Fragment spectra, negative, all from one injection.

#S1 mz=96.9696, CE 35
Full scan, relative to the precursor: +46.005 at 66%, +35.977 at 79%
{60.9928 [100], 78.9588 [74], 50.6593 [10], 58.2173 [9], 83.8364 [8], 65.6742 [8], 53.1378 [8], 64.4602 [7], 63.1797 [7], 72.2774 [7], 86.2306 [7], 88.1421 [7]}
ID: Best ion formula, uncertain: CH2ClO3-. A better scan would help confirm this. (p = 0.88). Retention 870 s.

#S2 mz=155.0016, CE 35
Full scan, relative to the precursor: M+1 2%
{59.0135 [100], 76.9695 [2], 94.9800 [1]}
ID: Best ion formula, uncertain: C3H7O5S-. The call may need more than this one scan. (p = 0.81). Retention 891 s.
Ranked candidates for C3H8O5S [M-H]-: LLQ, O=S(=O)(O)CC(O)CO 45%; 2,2-dihydroxypropane-1-sulfonic acid, CC(O)(O)CS(=O)(=O)O 3%; none of these 52%

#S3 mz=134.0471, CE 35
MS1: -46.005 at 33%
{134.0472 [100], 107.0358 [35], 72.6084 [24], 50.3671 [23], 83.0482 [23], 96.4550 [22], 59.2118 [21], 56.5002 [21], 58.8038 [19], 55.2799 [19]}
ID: Ion formula C5H4N5-; adduct and structure open. A better scan would help confirm this. Much of the strong signal is not assigned to this ion. Retention 872 s.

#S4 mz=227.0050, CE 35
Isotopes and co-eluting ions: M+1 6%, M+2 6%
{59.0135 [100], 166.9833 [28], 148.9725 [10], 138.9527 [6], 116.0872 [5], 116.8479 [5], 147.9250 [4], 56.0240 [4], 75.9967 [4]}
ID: Losses from the precursor: C2H4O2 to 166.9833. Retention 891 s.

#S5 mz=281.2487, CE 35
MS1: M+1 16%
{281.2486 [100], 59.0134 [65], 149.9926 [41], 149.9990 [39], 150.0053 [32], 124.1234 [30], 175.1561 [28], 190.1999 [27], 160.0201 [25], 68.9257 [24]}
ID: Best ion formula, uncertain: C18H33O2-. Much of the strong signal is not assigned to this ion. Retention 872 s.

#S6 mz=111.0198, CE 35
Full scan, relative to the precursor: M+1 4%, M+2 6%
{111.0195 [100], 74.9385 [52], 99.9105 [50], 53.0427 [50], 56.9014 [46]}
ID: Likely inorganic or metal-containing ion. (p = 0.65). Retention 865 s.

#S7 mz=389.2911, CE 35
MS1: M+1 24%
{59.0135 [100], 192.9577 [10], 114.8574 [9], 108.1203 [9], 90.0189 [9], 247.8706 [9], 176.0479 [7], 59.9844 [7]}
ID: Best ion formula, uncertain: C21H41O6-. (p = 0.65). Retention 869 s.

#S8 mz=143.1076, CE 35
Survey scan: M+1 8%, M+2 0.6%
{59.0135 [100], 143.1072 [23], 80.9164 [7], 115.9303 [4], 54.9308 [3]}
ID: Likely formula C8H16O2 ([M-H]-, ion C8H15O2-). (p = 0.75). Retention 869 s.
Ranked candidates for C8H16O2 [M-H]-: Hexyl acetate, CCCCCCOC(C)=O 25%; none of these 75%

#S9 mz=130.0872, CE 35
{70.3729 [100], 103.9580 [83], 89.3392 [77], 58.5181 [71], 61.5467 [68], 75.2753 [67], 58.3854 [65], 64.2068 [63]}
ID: Best ion formula, uncertain: C6H12NO2-. A better scan would help confirm this. Much of the strong signal is not assigned to this ion. Retention 867 s.

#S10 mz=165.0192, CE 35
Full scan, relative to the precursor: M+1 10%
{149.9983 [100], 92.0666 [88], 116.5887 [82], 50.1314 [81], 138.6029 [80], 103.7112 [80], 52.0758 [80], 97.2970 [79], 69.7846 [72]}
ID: Best ion formula, uncertain: C8H5O4-. Much of the strong signal is not assigned to this ion. Retention 871 s.

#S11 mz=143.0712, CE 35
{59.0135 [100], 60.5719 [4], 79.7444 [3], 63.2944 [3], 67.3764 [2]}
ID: Likely formula C7H12O3 ([M-H]-, ion C7H11O3-). A better scan would help confirm this. (p = 0.82) The spectrum may be mixed. Retention 865 s.

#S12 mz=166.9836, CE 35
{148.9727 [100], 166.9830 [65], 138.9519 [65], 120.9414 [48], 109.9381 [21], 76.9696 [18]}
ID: Likely inorganic or metal-containing ion. (p = 0.80). Retention 875 s.

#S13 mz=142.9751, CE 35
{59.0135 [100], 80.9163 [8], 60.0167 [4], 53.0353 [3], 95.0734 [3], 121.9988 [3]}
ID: Best ion formula, uncertain: C2H4ClO5-. Another ion of the same compound would help confirm this. (p = 0.84) The spectrum may be mixed. Retention 887 s.

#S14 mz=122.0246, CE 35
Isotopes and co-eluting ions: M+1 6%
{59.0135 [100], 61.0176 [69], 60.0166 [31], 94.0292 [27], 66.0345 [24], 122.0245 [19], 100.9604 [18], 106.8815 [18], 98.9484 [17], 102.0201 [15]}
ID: Peaks explained: 94.0292 C5H4NO-, 66.0345 C4H4N-. Likely formula C6H5NO2 ([M-H]-, ion C6H4NO2-). Retention 871 s.

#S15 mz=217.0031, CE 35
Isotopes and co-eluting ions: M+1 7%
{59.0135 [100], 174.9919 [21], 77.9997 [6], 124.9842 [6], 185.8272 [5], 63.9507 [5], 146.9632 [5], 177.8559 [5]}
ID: Candidate ion formulas, none certain: C4H11O6P2- 0.10. Losses from the precursor: C2H2O to 174.9919. Retention 875 s.

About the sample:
Species: Vibrio cholerae
Mass spectrometer: Thermo Fusion Orbitrap
Strain: N16961 background
Method: hilic neg
Material: bacterial cells
This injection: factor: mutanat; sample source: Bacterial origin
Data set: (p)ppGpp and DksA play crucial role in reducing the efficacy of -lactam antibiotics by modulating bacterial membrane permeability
